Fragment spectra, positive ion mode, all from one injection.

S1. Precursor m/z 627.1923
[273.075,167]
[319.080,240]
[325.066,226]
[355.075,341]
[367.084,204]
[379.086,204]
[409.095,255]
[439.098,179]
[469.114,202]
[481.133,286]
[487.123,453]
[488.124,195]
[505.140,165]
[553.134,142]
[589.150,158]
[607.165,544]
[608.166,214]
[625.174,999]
Likely formula C28H34O16 ([M+H]+, ion C28H35O16+). Retention 116 s.

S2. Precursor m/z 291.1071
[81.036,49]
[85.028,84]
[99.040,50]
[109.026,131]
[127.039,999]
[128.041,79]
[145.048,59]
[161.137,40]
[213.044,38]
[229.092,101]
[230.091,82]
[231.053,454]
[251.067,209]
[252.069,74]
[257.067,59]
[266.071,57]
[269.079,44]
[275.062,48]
Tentative composition C12H19O8+. A better scan would help confirm this. Retention 82 s.
Assigned peaks: 257.067 C11H13O7+; 145.048 C6H9O4+; 127.039 C6H7O3+; 85.028 C4H5O2+

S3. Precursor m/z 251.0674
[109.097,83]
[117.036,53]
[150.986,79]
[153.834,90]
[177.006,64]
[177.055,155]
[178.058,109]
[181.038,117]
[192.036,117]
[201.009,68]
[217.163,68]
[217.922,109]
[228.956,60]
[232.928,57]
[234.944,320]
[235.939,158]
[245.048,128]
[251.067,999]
Ion formula C14H12NaO3+; adduct and structure open. This ion alone may not settle the call. Retention 93 s.

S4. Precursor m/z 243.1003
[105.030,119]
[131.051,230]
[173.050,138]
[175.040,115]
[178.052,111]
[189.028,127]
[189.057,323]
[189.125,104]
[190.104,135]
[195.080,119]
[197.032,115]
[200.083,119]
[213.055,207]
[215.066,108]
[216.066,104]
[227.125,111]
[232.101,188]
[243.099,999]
Ion formula C15H15O3+; adduct and structure open. A better scan would help confirm this. Much of the strong signal is not assigned to this ion. Retention 95 s.

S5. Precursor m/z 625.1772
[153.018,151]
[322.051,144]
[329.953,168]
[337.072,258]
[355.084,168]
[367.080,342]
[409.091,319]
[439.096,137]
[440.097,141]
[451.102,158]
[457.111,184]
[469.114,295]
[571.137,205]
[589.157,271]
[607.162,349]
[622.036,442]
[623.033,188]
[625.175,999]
Ion formula C28H33O16+; adduct and structure open. Retention 117 s.
Assigned peaks: 625.175 precursor; 607.162 C28H31O15+; 589.157 C28H29O14+; 469.114 C17H25O15+; 457.111 C23H21O10+; 367.080 C20H15O7+; 355.084 C12H19O12+; 337.072 C19H13O6+; 153.018 C7H5O4+

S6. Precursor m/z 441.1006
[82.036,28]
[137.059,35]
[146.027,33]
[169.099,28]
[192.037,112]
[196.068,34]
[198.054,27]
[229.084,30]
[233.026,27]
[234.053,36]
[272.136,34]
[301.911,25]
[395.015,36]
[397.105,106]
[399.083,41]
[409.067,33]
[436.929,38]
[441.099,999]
Tentative composition C17H22NaO12+. A better scan would help confirm this. Retention 85 s.

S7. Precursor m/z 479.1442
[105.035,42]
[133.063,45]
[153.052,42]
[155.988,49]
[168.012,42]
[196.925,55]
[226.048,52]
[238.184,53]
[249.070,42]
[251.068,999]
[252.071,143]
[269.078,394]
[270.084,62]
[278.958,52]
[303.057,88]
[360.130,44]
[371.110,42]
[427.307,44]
Ion formula C28H24NaO6+; adduct and structure open. A better scan would help confirm this. Retention 98 s.
Assigned peaks: 153.052 C6H10NaO3+; 133.063 C7H10NaO+

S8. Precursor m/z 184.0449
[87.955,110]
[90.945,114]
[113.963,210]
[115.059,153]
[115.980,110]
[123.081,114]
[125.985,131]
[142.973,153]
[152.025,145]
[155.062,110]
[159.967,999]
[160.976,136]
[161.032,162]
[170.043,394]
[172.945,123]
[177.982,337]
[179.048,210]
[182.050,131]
No formula scored well. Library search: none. Retention 120 s.

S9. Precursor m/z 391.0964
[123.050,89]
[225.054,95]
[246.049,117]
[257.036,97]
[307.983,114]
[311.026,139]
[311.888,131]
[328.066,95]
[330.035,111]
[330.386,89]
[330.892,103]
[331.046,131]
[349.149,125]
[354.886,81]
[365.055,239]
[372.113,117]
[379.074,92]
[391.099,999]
No formula scored well. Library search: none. Retention 116 s.

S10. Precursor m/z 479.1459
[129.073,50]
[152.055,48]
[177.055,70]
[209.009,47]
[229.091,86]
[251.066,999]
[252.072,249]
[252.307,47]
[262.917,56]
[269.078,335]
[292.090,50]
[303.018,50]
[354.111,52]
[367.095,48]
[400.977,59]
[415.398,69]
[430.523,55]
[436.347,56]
Ion formula C28H24NaO6+; adduct and structure open. A better scan would help confirm this. Retention 179 s.
Assigned peaks: 251.066 C14H12NaO3+; 209.009 C9H5O6+; 177.055 C10H9O3+

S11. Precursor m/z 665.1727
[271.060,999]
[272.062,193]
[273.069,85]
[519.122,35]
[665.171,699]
Likely formula C30H32O17 ([M+H]+, ion C30H33O17+). Retention 192 s.
Assigned peaks: 665.171 precursor; 271.060 C15H11O5+
Chance of each structure for C30H32O17 [M+H]+: Apigenin 7-(6''-malonylneohesperidoside), CC1OC(OC2C(Oc3cc(O)c4c(=O)cc(-c5ccc(O)cc5)oc4c3)OC(COC(=O)CC(=O)O)C(O)C2O)C(O)C(O)C1O 0.45; none of these 0.55

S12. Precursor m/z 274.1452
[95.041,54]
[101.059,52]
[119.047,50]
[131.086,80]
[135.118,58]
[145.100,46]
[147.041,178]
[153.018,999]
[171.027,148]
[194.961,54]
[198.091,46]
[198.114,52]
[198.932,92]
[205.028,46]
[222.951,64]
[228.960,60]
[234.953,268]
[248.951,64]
Ion formula C16H20NO3+; adduct and structure open. A better scan would help confirm this. Retention 158 s.

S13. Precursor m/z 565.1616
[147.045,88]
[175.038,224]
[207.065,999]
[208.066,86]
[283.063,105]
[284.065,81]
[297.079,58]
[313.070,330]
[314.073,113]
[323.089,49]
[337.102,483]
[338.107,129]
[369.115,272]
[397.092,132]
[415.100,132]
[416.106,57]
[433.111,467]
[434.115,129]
Likely formula C26H28O14 ([M+H]+, ion C26H29O14+). Retention 137 s.
Assigned peaks: 433.111 C21H21O10+; 415.100 C21H19O9+; 397.092 C21H17O8+; 369.115 C17H21O9+; 323.089 C19H15O5+; 313.070 C17H13O6+; 297.079 C10H17O10+; 207.065 C11H11O4+; 175.038 C10H7O3+
Chance of each structure for C26H28O14 [M+H]+: O=c1cc(-c2ccc(O)cc2)oc2c(C3OC(CO)C(O)C(O)C3OC3OCC(O)C(O)C3O)c(O)cc(O)c12 0.06; O=c1cc(-c2ccc(O)cc2)oc2c(C3OC(CO)C(O)C(O)C3OC3OC(CO)C(O)C3O)c(O)cc(O)c12 0.04; none of these 0.90

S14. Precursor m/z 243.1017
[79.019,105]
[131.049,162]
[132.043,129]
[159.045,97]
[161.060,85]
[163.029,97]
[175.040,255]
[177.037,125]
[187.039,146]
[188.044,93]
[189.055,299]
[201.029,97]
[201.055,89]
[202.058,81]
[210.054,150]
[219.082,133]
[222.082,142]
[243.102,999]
Ion formula C15H15O3+; adduct and structure open. Retention 171 s.

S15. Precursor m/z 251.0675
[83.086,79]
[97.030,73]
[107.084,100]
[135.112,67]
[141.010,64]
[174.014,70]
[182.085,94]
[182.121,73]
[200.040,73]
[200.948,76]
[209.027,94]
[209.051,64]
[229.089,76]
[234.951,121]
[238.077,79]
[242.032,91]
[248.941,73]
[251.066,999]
Ion formula C14H12NaO3+; adduct and structure open. This ion alone may not settle the call. Retention 170 s.

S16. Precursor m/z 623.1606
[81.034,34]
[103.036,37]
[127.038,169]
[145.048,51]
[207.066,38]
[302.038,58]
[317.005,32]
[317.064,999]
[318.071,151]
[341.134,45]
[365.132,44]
[M+H]+ of C28H30O16; a weak lead is COc1cc(-c2oc3cc(O)cc(O)c3c(=O)c2OC2OC(COC(=O)CC(C)(O)CC(=O)O)C(O)C(O)C2O)ccc1O or something close to it. Retention 179 s.
Assigned peaks: 341.134 C27H17+; 317.064 C16H13O7+; 127.038 C6H7O3+
Chance of each structure for C28H30O16 [M+H]+: COc1cc(-c2oc3cc(O)cc(O)c3c(=O)c2OC2OC(COC(=O)CC(C)(O)CC(=O)O)C(O)C(O)C2O)ccc1O 0.55; none of these 0.45

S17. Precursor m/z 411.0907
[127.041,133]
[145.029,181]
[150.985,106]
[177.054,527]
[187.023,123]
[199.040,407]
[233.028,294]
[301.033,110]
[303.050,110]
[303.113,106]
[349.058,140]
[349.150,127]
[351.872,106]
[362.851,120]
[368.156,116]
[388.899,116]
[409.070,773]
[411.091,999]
Tentative composition C16H20NaO11+. This ion alone may not settle the call. Retention 86 s.

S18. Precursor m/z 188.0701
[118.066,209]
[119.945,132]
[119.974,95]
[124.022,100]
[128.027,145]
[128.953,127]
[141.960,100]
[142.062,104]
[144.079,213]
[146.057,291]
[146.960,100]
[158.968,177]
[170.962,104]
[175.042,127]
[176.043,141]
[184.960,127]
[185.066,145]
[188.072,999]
Ion formula C11H10NO2+; adduct and structure open. Retention 78 s.

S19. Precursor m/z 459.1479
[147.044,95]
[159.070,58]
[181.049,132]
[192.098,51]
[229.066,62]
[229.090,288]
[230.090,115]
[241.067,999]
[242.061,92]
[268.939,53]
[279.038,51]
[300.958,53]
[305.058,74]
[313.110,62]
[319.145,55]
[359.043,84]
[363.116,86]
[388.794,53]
[2M+Na]+ of C9H14O6; a weak lead is triacetin, CC(=O)OCC(COC(C)=O)OC(C)=O or something close to it. This ion alone may not settle the call. Retention 146 s.
Assigned peaks: 313.110 C11H21O10+; 241.067 C9H14NaO6+; 229.090 C7H17O8+; 229.066 C17H9O+; 181.049 C9H9O4+; 147.044 C9H7O2+

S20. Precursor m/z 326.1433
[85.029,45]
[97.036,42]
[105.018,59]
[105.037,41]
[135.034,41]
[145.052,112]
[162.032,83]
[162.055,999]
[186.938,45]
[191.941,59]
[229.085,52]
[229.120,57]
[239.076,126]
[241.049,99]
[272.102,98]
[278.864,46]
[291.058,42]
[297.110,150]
Tentative composition C12H24NO9+. A better scan would help confirm this. Retention 84 s.
Assigned peaks: 239.076 C8H15O8+; 162.055 C9H8NO2+; 105.018 C3H5O4+; 85.029 C4H5O2+

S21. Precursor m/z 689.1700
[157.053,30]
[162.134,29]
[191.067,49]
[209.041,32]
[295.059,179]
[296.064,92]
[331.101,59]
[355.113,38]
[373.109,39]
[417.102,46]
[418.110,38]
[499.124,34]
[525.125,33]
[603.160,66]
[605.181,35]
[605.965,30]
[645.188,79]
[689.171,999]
Tentative composition C30H34NaO17+. Retention 186 s.
Assigned peaks: 689.171 precursor; 603.160 C25H31O17+; 209.041 C8H10NaO5+; 191.067 C9H12NaO3+
Chance of each structure for C30H34O17 [M+Na]+: 6''-O-Malonylnaringin, CC1OC(OC2C(Oc3cc(O)c4c(c3)OC(c3ccc(O)cc3)CC4=O)OC(COC(=O)CC(=O)O)C(O)C2O)C(O)C(O)C1O 0.11; none of these 0.89

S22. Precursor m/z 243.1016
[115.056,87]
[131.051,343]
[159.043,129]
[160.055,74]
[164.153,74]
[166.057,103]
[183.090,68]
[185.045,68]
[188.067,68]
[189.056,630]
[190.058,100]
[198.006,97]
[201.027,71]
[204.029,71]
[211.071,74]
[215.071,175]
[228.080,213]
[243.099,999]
Likely formula C15H14O3 ([M+H]+, ion C15H15O3+). Retention 201 s.

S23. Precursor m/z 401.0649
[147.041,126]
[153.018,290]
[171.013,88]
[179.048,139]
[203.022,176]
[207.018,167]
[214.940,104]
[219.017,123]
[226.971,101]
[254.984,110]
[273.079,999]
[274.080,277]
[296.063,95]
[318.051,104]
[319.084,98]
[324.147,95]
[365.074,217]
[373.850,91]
Formula candidates: C15H17N2O9S+ 0.20. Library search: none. Retention 186 s.

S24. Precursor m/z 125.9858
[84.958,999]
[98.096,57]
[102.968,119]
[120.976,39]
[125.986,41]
Reads as calcium adduct ion (CaC3H4NO2+). A better scan would help confirm this. Retention 102 s.

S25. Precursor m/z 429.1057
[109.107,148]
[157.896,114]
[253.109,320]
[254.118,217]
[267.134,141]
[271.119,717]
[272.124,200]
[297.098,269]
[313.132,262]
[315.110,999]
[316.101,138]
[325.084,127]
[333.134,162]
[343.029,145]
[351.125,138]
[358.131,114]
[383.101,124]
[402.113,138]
Neutral losses: CH2O2 to 383.101. Formula candidates: C18H22ClN2O8+ 0.14. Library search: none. Retention 111 s.

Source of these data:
Organism or sample type: Citrus sinensis
Mass spectrometer: maXis 4G
Preparation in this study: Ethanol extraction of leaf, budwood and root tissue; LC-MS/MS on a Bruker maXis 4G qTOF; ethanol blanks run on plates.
Sample: disease rating: 3; extract: ethanol; genotype: rootstock 897 (Cleo x Flying Dragon Trifoliate); strain: Ruby Red scion; health: Non-Survivor; material: Budwood; setting: orchard grove
Dataset: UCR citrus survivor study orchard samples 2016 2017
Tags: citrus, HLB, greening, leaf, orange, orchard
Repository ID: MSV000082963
